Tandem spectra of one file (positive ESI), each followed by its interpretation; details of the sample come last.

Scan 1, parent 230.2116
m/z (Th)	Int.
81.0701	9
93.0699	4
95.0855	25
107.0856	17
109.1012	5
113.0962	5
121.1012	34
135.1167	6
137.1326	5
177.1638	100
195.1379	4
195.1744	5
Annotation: Likely formula C13H24O2 ([M+NH4]+, ion C13H28NO2+). Estimated probability 0.88. Observed at 3.9 min.
Peak assignments: 81.0701 C6H9+; 93.0699 C7H9+; 95.0855 C7H11+; 107.0856 C8H11+; 109.1012 C8H13+; 113.0962 C7H13O+; 121.1012 C9H13+; 135.1167 C10H15+ (C3H13NO2 lost); 137.1326 C10H17+ (C3H11NO2 lost); 177.1638 C13H21+ (2 H2O + NH3 lost); 195.1744 C13H23O+ (H2O + NH3 lost)

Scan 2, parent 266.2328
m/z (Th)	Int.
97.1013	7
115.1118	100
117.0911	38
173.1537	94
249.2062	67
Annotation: Likely Tri(propylene glycol) butyl ether, CCCCOCC(C)OCC(C)OCC(C)O (C13H28O4, [M+NH4]+). Class: Organooxygen compounds. Estimated probability 0.71. Observed at 4.0 min.
Peak assignments: 97.1013 C7H13+; 115.1118 C7H15O+; 117.0911 C6H13O2+; 173.1537 C10H21O2+ (C3H11NO2 lost); 249.2062 C13H29O4+ (NH3 lost)
Chance of each structure for C13H28O4 [M+NH4]+: Tri(propylene glycol) butyl ether, CCCCOCC(C)OCC(C)OCC(C)O (0.71); 3-[3-(3-butoxypropoxy)propoxy]propan-1-ol, CCCCOCCCOCCCOCCCO (0.08); something else (0.21)

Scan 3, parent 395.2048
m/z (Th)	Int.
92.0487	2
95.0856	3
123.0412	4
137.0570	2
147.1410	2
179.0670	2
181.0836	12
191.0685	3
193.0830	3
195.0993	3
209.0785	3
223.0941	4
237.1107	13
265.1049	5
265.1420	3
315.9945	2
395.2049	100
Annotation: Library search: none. Tentative formulas, best first: C19H32NaO7+ 0.13. By mass alone: 95.0856 C7H11+, 92.0487 C6H6N+. Observed at 4.0 min.

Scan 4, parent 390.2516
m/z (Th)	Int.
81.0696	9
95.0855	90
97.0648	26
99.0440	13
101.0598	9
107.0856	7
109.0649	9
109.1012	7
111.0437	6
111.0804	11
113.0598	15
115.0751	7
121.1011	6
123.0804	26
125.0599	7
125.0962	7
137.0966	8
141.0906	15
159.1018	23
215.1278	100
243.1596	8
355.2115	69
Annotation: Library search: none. No confident formula. By mass alone: 159.1018 C8H15O3+, 137.0966 C9H13O+, 125.0962 C8H13O+, 125.0599 C7H9O2+, 121.1011 C9H13+, 113.0598 C6H9O2+, 109.1012 C8H13+, 107.0856 C8H11+, 95.0855 C7H11+, 81.0696 C6H9+. Observed at 4.1 min.

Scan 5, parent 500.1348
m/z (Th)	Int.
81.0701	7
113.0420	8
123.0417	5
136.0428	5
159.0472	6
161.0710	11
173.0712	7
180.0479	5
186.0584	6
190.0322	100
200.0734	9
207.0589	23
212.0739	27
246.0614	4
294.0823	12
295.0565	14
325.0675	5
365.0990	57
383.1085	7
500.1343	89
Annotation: Likely formula C21H29N3O5S3 ([M+H]+, ion C21H30N3O5S3+). Estimated probability 0.75. Observed at 4.3 min.
Peak assignments: 81.0701 C6H9+; 113.0420 C6H9S+; 136.0428 C4H10NO2S+; 159.0472 C7H11O2S+; 161.0710 C9H9N2O+; 173.0712 C10H9N2O+; 180.0479 C9H10NOS+; 186.0584 C8H12NO2S+; 190.0322 C10H8NOS+; 200.0734 C9H14NO2S+; 207.0589 C10H11N2OS+; 212.0739 C10H14NO2S+; 246.0614 C10H16NO2S2+; 294.0823 C11H20NO4S2+; 295.0565 C13H15N2O2S2+; 325.0675 C14H17N2O3S2+; 365.0990 C17H21N2O3S2+; 383.1085 C17H23N2O4S2+; 500.1343 precursor

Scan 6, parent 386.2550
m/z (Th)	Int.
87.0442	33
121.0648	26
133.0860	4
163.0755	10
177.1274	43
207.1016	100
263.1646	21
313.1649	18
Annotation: Likely Cc1cc(CCC(=O)OCCOCCOCCO)cc(C(C)(C)C)c1O (C20H32O6, [M+NH4]+). Class: Benzene and substituted derivatives. Estimated probability 0.80. Observed at 4.3 min.
Peak assignments: 87.0442 C4H7O2+; 121.0648 C8H9O+; 133.0860 C6H13O3+; 163.0755 C10H11O2+; 177.1274 C12H17O+; 207.1016 C12H15O3+; 313.1649 C16H25O6+ (C4H11N lost)
Chance of each structure for C20H32O6 [M+NH4]+: Cc1cc(CCC(=O)OCCOCCOCCO)cc(C(C)(C)C)c1O (0.80); something else (0.20)

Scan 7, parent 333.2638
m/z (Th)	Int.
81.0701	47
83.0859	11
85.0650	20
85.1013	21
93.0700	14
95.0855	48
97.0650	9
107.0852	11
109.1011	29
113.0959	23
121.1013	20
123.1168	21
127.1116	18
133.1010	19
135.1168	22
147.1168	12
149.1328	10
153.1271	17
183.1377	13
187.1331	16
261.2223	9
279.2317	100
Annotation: Likely formula C18H36O5 ([M+H]+, ion C18H37O5+). Class: Fatty Acyls. Estimated probability 0.99. Observed at 4.4 min.
Peak assignments: 81.0701 C6H9+; 83.0859 C6H11+; 85.0650 C5H9O+; 85.1013 C6H13+; 93.0700 C7H9+; 95.0855 C7H11+; 97.0650 C6H9O+; 107.0852 C8H11+; 109.1011 C8H13+; 113.0959 C7H13O+; 121.1013 C9H13+; 123.1168 C9H15+; 127.1116 C8H15O+; 133.1010 C10H13+; 135.1168 C10H15+; 147.1168 C11H15+; 149.1328 C11H17+; 153.1271 C10H17O+; 183.1377 C11H19O2+; 187.1331 C10H19O3+; 261.2223 C18H29O+ (H8O4 lost); 279.2317 C18H31O2+ (3 H2O lost)
Chance of each structure for C18H36O5 [M+H]+: 9,11,12-trihydroxyoctadecanoic acid, CCCCCCC(O)C(O)CC(O)CCCCCCCC(=O)O (0.09); 10,11,12-trihydroxyoctadecanoic acid, CCCCCCC(O)C(O)C(O)CCCCCCCCC(=O)O (0.06); 9,10,12-trihydroxyoctadecanoic acid, CCCCCCC(O)CC(O)C(O)CCCCCCCC(=O)O (0.05); something else (0.80)

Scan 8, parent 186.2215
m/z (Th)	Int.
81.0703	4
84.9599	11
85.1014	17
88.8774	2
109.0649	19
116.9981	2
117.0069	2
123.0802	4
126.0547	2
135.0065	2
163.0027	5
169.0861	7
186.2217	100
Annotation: Tentative composition C12H28N+. This spectrum alone may not be enough to confirm it. Observed at 4.4 min.

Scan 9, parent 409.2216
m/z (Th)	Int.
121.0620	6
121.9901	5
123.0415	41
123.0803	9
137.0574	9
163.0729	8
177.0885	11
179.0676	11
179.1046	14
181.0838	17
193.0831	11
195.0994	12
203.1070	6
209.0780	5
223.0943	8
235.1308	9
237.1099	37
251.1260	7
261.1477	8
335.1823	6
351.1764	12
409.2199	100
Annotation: Tentative composition C20H34NaO7+. This scan alone may not settle the call. Estimated probability 0.80. Observed at 4.5 min.
Peak assignments: 121.0620 C6H10NaO+; 163.0729 C8H12NaO2+; 177.0885 C9H14NaO2+; 179.1046 C9H16NaO2+; 181.0838 C8H14NaO3+; 193.0831 C9H14NaO3+; 195.0994 C9H16NaO3+; 203.1070 C13H15O2+; 209.0780 C9H14NaO4+; 223.0943 C10H16NaO4+; 235.1308 C12H20NaO3+; 237.1099 C11H18NaO4+; 251.1260 C12H20NaO4+; 335.1823 C17H28NaO5+ (C3H6O2 lost); 351.1764 C17H28NaO6+ (C3H6O lost); 409.2199 precursor

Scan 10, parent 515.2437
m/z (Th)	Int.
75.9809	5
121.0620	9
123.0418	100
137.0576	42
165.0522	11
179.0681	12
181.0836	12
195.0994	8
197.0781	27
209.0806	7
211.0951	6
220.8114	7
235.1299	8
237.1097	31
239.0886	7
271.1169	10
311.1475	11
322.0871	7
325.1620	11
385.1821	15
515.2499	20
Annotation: Likely formula C23H40O11 ([M+Na]+, ion C23H40NaO11+). Estimated probability 0.73. Observed at 4.6 min.
Peak assignments: 121.0620 C6H10NaO+; 165.0522 C7H10NaO3+; 181.0836 C8H14NaO3+; 195.0994 C9H16NaO3+; 197.0781 C8H14NaO4+; 209.0806 C11H13O4+; 211.0951 C9H16NaO4+; 235.1299 C12H20NaO3+; 237.1097 C11H18NaO4+; 239.0886 C10H16NaO5+; 271.1169 C13H19O6+; 325.1620 C15H26NaO6+; 385.1821 C17H30NaO8+; 515.2499 precursor

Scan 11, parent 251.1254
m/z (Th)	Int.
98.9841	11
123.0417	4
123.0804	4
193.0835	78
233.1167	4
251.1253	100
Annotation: Likely formula C12H20O4 ([M+Na]+, ion C12H20NaO4+). Estimated probability 0.73. Observed at 4.6 min.
Peak assignments: 193.0835 C9H14NaO3+ (C3H6O lost); 251.1253 precursor

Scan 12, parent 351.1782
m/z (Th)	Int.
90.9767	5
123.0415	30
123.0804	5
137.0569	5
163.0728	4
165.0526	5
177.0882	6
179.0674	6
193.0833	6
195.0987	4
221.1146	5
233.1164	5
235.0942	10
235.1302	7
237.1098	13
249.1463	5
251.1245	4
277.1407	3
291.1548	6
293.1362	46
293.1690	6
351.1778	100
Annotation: Likely formula C17H28O6 ([M+Na]+, ion C17H28NaO6+). Estimated probability 0.85. Observed at 4.6 min.
Peak assignments: 163.0728 C8H12NaO2+; 165.0526 C7H10NaO3+; 177.0882 C9H14NaO2+; 193.0833 C9H14NaO3+; 195.0987 C9H16NaO3+; 221.1146 C11H18NaO3+; 233.1164 C14H17O3+; 235.0942 C11H16NaO4+; 235.1302 C12H20NaO3+; 237.1098 C11H18NaO4+; 249.1463 C13H22NaO3+; 251.1245 C12H20NaO4+; 277.1407 C14H22NaO4+ (C3H6O2 lost); 293.1362 C14H22NaO5+ (C3H6O lost); 351.1778 precursor

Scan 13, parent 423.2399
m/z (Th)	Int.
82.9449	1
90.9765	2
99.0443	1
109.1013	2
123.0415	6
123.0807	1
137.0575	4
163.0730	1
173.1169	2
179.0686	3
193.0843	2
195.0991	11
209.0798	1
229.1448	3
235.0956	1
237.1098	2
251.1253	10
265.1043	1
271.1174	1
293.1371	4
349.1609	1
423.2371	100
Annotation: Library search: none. No confident formula. By mass alone: 109.1013 C8H13+, 99.0443 C5H7O2+. Observed at 4.7 min.

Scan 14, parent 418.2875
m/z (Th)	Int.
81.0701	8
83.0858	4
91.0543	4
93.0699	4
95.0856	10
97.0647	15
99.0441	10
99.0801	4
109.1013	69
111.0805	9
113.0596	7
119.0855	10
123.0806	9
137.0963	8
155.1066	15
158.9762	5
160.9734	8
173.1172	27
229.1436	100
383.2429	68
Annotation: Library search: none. No confident formula. By mass alone: 137.0963 C9H13O+, 119.0855 C9H11+, 111.0805 C7H11O+, 109.1013 C8H13+, 95.0856 C7H11+, 81.0701 C6H9+. Observed at 4.7 min.

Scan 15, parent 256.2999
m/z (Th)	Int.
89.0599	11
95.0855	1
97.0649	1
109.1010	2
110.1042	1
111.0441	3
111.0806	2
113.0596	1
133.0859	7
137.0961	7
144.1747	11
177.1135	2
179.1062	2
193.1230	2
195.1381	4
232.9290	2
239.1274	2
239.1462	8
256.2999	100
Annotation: Tentative composition C17H38N+. Observed at 4.8 min.

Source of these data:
Instrument: Q Exactive
Sample metadata: run type: blank
Project: Bacterial inhibitory zone exp 20190118
Accession: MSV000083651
